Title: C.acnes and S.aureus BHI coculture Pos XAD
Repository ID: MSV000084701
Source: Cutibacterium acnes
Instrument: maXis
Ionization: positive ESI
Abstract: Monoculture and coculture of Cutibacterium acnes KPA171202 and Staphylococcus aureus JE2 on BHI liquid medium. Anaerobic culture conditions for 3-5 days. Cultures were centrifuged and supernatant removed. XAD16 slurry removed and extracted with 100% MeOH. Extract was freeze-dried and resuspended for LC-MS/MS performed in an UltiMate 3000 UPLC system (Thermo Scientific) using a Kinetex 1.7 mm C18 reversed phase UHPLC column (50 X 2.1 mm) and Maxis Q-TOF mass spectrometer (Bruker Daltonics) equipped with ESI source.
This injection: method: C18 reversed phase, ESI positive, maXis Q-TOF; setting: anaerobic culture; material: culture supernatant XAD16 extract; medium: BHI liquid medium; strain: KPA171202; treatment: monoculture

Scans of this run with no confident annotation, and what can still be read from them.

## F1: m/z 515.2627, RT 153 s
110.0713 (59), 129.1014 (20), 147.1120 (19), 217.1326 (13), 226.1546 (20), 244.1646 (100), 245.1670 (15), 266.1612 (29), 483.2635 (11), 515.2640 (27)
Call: By mass alone: 147.1120 C6H15N2O2+, 110.0713 C5H8N3+.

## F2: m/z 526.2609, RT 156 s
110.0715 (72, C5H8N3+), 156.0737 (9), 187.0703 (9, C7H11N2O4+), 209.1020 (19), 227.1126 (100), 228.1150 (9), 244.1635 (18), 341.2174 (22), 508.2490 (9, C22H34N7O7+ (H2O lost)), 526.2638 (15, C22H36N7O8+ precursor)
Call: [M+H]+ of C22H35N7O8; a weak lead is CC(C)CC(NC(=O)CNC(=O)C(N)CCC(=O)O)C(=O)NC(Cc1cnc[nH]1)C(=O)NC(C)C(=O)O or something close to it. Class: Polypeptides.
Structure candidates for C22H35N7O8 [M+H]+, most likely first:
- 24% CC(C)CC(NC(=O)CNC(=O)C(N)CCC(=O)O)C(=O)NC(Cc1cnc[nH]1)C(=O)NC(C)C(=O)O
- 3% CCC(C)C(NC(=O)CNC(=O)C(N)CCC(=O)O)C(=O)NC(Cc1cnc[nH]1)C(=O)NC(C)C(=O)O (in silico)
- 73% something else

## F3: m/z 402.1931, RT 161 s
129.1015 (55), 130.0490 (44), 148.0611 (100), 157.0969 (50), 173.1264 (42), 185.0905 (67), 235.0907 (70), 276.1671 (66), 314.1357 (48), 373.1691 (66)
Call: By mass alone: 157.0969 C7H13N2O2+, 130.0490 C5H8NO3+.

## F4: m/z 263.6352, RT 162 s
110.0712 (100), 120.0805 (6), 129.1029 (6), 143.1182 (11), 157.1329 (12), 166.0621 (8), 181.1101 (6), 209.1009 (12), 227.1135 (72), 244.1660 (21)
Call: Not annotated.

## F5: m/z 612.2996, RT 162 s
155.0810 (16, C7H11N2O2+), 187.1081 (31, C8H15N2O3+), 244.1287 (15, C10H18N3O4+), 256.1303 (14, C12H14N7+), 268.1295 (22), 357.1768 (39, C15H25N4O6+), 426.1954 (10), 454.2288 (100, C20H32N5O7+ (C6H10N2O3 lost)), 455.2321 (17), 612.2967 (14, C26H42N7O10+ precursor)
Call: Best ion formula, uncertain: C26H42N7O10+.

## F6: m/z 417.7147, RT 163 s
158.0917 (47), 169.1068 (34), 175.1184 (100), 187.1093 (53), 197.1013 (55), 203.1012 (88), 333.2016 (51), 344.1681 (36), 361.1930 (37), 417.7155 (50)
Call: By mass alone: 158.0917 C6H12N3O2+.

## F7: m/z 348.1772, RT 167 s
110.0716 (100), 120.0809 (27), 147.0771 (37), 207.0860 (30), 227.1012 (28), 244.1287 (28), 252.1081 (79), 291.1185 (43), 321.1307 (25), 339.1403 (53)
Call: By mass alone: 120.0809 C8H10N+.

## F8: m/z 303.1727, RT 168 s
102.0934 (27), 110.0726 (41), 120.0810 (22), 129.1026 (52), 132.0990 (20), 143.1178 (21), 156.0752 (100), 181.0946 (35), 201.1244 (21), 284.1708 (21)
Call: By mass alone: 143.1178 C7H15N2O+, 129.1026 C6H13N2O+.

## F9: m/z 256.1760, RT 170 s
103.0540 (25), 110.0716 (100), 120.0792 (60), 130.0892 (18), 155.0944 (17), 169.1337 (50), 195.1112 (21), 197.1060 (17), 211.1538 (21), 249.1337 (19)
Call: By mass alone: 169.1337 C9H17N2O+.

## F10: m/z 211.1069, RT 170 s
98.0602 (39, C5H8NO+ (C5H7NO2 lost)), 103.0535 (6, C8H7+ (C2H8N2O3 lost)), 114.0547 (41, C5H8NO2+ (C5H7NO lost)), 125.0710 (18, C6H9N2O+ (C4H6O2 lost)), 138.1277 (10), 154.0740 (11, C7H10N2O2+•), 157.1056 (6), 183.1477 (13), 195.0754 (7, C9H11N2O3+ (CH4 lost)), 211.1081 (100, C10H15N2O3+ precursor)
Call: C10H15N2O3+; most likely C10H14N2O3 as [M+H]+. No structure assigned.
Structure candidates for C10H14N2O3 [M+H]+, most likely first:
- 36% Cyclic-Pro-hyp, O=C1C2CC(O)CN2C(=O)C2CCCN12
- 64% something else

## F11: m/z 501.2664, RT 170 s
143.0794 (9), 153.0652 (10, C7H9N2O2+), 171.0766 (11, C7H11N2O3+), 173.0898 (12), 185.0903 (11, C6H11N5O2+•), 187.1070 (76, C8H15N2O3+), 188.1037 (45), 198.0864 (100, C8H12N3O3+), 216.0965 (36, C6H12N6O3+•), 297.1546 (14)
Call: Best ion formula, uncertain: C21H37N6O8+.

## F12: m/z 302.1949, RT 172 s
102.0916 (100, C5H12NO+), 110.0717 (18), 123.1158 (28, C9H15+ (C6H13NO5 lost)), 129.1023 (14), 136.0747 (8, C8H10NO+ (C7H18O4 lost)), 143.1182 (8), 156.0770 (24), 181.0948 (10), 183.1472 (28), 302.1948 (72, C15H28NO5+ precursor)
Call: Best ion formula, uncertain: C15H28NO5+.
Structure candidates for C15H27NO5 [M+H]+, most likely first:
- 14% CCON1C(C)(C)CC(OC(=O)CCC(=O)O)CC1(C)C
- 7% CC1(C)CC(OC(=O)CCC(=O)O)CC(C)(C)N1CCO
- 79% something else

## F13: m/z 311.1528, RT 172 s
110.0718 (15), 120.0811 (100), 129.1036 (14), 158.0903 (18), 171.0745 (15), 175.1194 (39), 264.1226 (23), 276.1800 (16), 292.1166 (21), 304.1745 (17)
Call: By mass alone: 120.0811 C8H10N+.

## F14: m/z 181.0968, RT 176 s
98.0604 (3, C5H8NO+ (C4H5NO lost)), 115.0561 (2), 118.0660 (2), 119.0670 (2), 125.0714 (53, C6H9N2O+ (C3H4O lost)), 126.0740 (4), 130.0648 (9), 153.0661 (3, C7H9N2O2+ (C2H4 lost)), 153.1011 (13, C8H13N2O+ (CO lost)), 181.0967 (100, C9H13N2O2+ precursor)
Call: Best ion formula, uncertain: C9H13N2O2+. This scan alone may not settle the call.

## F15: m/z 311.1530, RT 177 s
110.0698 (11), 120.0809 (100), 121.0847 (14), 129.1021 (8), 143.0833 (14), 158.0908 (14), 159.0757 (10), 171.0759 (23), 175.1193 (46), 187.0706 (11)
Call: By mass alone: 129.1021 C6H13N2O+, 120.0809 C8H10N+.

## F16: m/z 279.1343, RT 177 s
110.0711 (5), 112.0862 (7), 116.0694 (22), 119.0493 (11, C8H7O+ (C6H12N2O3 lost)), 120.0810 (30, C8H10N+ (C6H9NO4 lost)), 136.0755 (100, C8H10NO+ (C6H9NO3 lost)), 137.0788 (6), 169.1056 (4), 203.0967 (5), 213.0871 (8, C9H13N2O4+ (C5H6 lost))
Call: [M+H]+ of C14H18N2O4; a weak lead is tyrosyl-proline, NC(Cc1ccc(O)cc1)C(=O)N1CCCC1C(=O)O or something close to it. This scan alone may not settle the call.
Structure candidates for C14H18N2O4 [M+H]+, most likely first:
- 36% tyrosyl-proline, NC(Cc1ccc(O)cc1)C(=O)N1CCCC1C(=O)O
- 64% something else

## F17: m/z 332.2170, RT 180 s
110.0703 (41, C5H8N3+), 120.0796 (22), 129.1028 (25, C6H13N2O+), 136.0760 (22, C8H10NO+ (C7H20N2O4 lost)), 169.1055 (12), 175.1171 (13), 181.0972 (22, C9H13N2O2+ (C6H17NO3 lost)), 185.1639 (100, C10H21N2O+ (C5H9NO4 lost)), 201.1236 (24, C9H17N2O3+ (C6H13NO2 lost)), 219.1320 (43)
Call: Best ion formula, uncertain: C15H30N3O5+.

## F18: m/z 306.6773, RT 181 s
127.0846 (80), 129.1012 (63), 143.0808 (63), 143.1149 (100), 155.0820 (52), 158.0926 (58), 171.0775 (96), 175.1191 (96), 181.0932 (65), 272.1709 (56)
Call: Not annotated.

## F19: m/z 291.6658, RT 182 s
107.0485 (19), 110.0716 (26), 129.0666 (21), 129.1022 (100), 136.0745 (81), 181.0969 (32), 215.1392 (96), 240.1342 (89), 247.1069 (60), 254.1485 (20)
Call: Not annotated.

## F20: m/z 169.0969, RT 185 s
96.0802 (29, C6H10N+ (C2H3NO2 lost)), 97.0874 (10), 98.0607 (92, C5H8NO+ (C3H5NO lost)), 113.1084 (23), 124.0763 (11, C7H10NO+ (CH3NO lost)), 141.0979 (14), 152.0698 (7, C8H10NO2+ (NH3 lost)), 153.0675 (9), 154.0741 (13, C7H10N2O2+•), 169.0965 (100, C8H13N2O2+ precursor)
Call: C8H13N2O2+; most likely C8H12N2O2 as [M+H]+. No structure assigned. This scan alone may not settle the call.
Structure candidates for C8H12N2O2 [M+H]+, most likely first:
- 47% Cyclo(-Ala-Pro), CC1N=C(O)C2CCCN2C1=O
- 8% 3-methyl-6-propan-2-ylidenepiperazine-2,5-dione, CC(C)=C1NC(=O)C(C)NC1=O
- 3% CC1C(=O)NC(=O)C2CCCN12
- 42% something else

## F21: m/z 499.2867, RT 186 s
127.0866 (25, C6H11N2O+), 130.0482 (12), 147.0750 (24), 155.0817 (40, C7H11N2O2+), 171.0752 (12, C5H9N5O2+•), 171.1477 (14), 227.1004 (14), 244.1281 (100, C10H18N3O4+), 284.1228 (10, C12H18N3O5+), 301.1487 (75)
Call: C22H39N6O7+; most likely C22H38N6O7 as [M+H]+. No structure assigned. Class: Polypeptides.
Structure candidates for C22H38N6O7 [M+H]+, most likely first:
- 17% CC(C)C(N)C(=O)NC(C(=O)NCC(=O)N1CCCC1C(=O)NC(CCC(N)=O)C(=O)O)C(C)C (in silico)
- 83% something else

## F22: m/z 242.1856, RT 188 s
112.0747 (10, C6H10NO+ (C6H14N2O lost)), 113.1080 (32, C6H13N2+ (C6H11NO2 lost)), 120.0820 (9), 125.0710 (23, C6H9N2O+ (C6H15NO lost)), 141.1019 (61, C7H13N2O+ (C5H11NO lost)), 152.1426 (16, C10H18N+ (C2H6N2O2 lost)), 170.1031 (11), 181.0965 (100), 197.1638 (33, C11H21N2O+ (CH3NO lost)), 225.1589 (74, C12H21N2O2+ (NH3 lost))
Call: C12H24N3O2+; most likely C12H23N3O2 as [M+H]+. No structure assigned.
Structure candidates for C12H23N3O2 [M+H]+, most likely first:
- 25% 3-(4-aminobutyl)-6-(2-methylpropyl)piperazine-2,5-dione, CC(C)CC1NC(=O)C(CCCCN)NC1=O
- 6% 3-(4-aminobutyl)-6-[(2S)-butan-2-yl]piperazine-2,5-dione, CCC(C)C1NC(=O)C(CCCCN)NC1=O (in silico)
- 69% something else

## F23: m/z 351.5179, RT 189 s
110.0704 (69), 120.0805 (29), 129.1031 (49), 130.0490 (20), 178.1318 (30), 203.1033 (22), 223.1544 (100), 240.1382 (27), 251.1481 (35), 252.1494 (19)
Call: By mass alone: 120.0805 C8H10N+.

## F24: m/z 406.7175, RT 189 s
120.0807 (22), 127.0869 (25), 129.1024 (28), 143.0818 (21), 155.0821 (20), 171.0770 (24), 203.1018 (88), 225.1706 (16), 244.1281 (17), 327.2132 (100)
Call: By mass alone: 143.0818 C6H11N2O2+, 129.1024 C6H13N2O+, 127.0869 C6H11N2O+, 120.0807 C8H10N+.

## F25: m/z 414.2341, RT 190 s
127.0860 (24, C6H11N2O+), 130.0501 (28, C5H8NO3+), 147.0769 (56, C5H11N2O3+), 155.0803 (100, C5H9N5O+•), 166.0860 (11, C9H12NO2+), 244.1280 (17, C10H18N3O4+ (C8H14N2O2 lost)), 260.1599 (15, C11H22N3O4+ (C7H10N2O2 lost)), 268.1651 (20, C13H22N3O3+ (C5H10N2O3 lost)), 286.1501 (26, C11H20N5O4+ (C7H12O2 lost)), 414.2321 (11, C18H32N5O6+ precursor)
Call: [M+H]+ of C18H31N5O6; a weak lead is CC(C)CC(NC(=O)CNC(=O)C1CCCN1)C(=O)NC(CCC(N)=O)C(=O)O or something close to it. Class: Polypeptides.
Structure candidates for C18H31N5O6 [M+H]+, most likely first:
- 19% CC(C)CC(NC(=O)CNC(=O)C1CCCN1)C(=O)NC(CCC(N)=O)C(=O)O
- 5% CCC(C)C(NC(=O)CNC(=O)C1CCCN1)C(=O)NC(CCC(N)=O)C(=O)O (in silico)
- 76% something else

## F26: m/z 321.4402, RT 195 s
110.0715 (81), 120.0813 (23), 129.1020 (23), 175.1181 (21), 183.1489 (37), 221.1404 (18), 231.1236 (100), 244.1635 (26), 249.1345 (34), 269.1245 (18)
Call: By mass alone: 120.0813 C8H10N+.

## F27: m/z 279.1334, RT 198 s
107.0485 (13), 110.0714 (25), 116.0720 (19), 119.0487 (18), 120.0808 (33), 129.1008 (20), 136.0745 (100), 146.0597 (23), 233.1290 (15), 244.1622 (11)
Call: Composition C14H19N2O4+; not identified further. This scan alone may not settle the call.

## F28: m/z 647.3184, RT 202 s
229.1542 (10, C11H21N2O3+), 244.1408 (14, C9H18N5O3+), 255.1086 (8, C10H15N4O4+), 272.1349 (10, C10H18N5O4+), 470.2370 (9), 556.2963 (6, C25H42N5O9+ (CH5N3S lost)), 566.2939 (14), 583.3204 (100), 584.3224 (28), 647.3195 (69, C26H47N8O9S+ precursor)
Call: Best ion formula, uncertain: C26H47N8O9S+.

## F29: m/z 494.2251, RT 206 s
136.0753 (78, C8H10NO+), 145.0608 (22, C5H9N2O3+), 157.0965 (47, C7H13N2O2+), 185.0915 (64, C8H13N2O3+), 233.1277 (41, C13H17N2O2+), 234.1080 (47, C8H16N3O5+), 242.1140 (17, C10H16N3O4+), 261.1233 (26, C14H17N2O3+), 331.1597 (100, C13H23N4O6+ (C9H9NO2 lost)), 494.2262 (21, C22H32N5O8+ precursor)
Call: [M+H]+ of C22H31N5O8; a weak lead is CC(NC(=O)CNC(=O)C(CO)NC(=O)C1CCCN1C(=O)C(N)Cc1ccc(O)cc1)C(=O)O or something close to it.
Structure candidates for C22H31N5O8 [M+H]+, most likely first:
- 69% CC(NC(=O)CNC(=O)C(CO)NC(=O)C1CCCN1C(=O)C(N)Cc1ccc(O)cc1)C(=O)O
- 31% something else

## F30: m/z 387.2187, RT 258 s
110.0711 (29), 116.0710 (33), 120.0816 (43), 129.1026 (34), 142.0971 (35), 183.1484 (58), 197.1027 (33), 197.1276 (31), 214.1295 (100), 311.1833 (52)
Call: By mass alone: 142.0971 C6H12N3O+, 129.1026 C6H13N2O+, 116.0710 C5H10NO2+, 110.0711 C5H8N3+.

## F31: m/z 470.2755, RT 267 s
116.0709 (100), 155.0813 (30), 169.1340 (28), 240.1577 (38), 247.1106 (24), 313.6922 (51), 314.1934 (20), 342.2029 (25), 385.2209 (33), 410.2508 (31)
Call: By mass alone: 169.1340 C9H17N2O+, 155.0813 C7H11N2O2+, 116.0709 C5H10NO2+.

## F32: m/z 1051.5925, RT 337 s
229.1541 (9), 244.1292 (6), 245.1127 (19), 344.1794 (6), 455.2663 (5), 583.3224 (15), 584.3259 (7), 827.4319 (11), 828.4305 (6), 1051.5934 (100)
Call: No annotation.

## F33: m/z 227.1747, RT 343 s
98.0976 (15), 113.0347 (14, C4H5N2O2+ (C8H18 lost)), 114.0910 (64, C6H12NO+ (C6H11NO lost)), 154.1582 (100, C10H20N+ (C2H3NO2 lost)), 155.1641 (15), 164.1447 (6), 182.1518 (38), 183.1573 (9), 199.1798 (36, C11H23N2O+ (CO lost)), 227.1738 (51, C12H23N2O2+ precursor)
Call: Best ion formula, uncertain: C12H23N2O2+. This spectrum alone may not be enough to confirm it.

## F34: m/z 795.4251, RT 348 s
197.1282 (7, C10H17N2O2+), 225.1230 (10, C11H17N2O3+), 230.1129 (100, C9H16N3O4+), 231.1157 (9), 329.1805 (8), 354.1652 (40, C16H24N3O6+), 439.2543 (29), 467.2491 (45), 468.2523 (10), 566.3175 (13)
Call: C36H59N8O12+; most likely C36H58N8O12 as [M+H]+. No structure assigned.
Structure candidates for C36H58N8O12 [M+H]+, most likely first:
- 8% CCC(C)C(NC(=O)C(CCC(=O)O)NC(=O)C(CC(C)C)NC(=O)C1CCC(=O)N1)C(=O)NC(C(=O)N1CCCC1C(=O)NC(CC(N)=O)C(=O)O)C(C)C (in silico)
- 3% CCC(C)C(NC(=O)C1CCC(=O)N1)C(=O)NC(CCC(=O)O)C(=O)NC(C(=O)NC(C(=O)N1CCCC1C(=O)NC(CC(N)=O)C(=O)O)C(C)C)C(C)CC (in silico)
- 89% something else
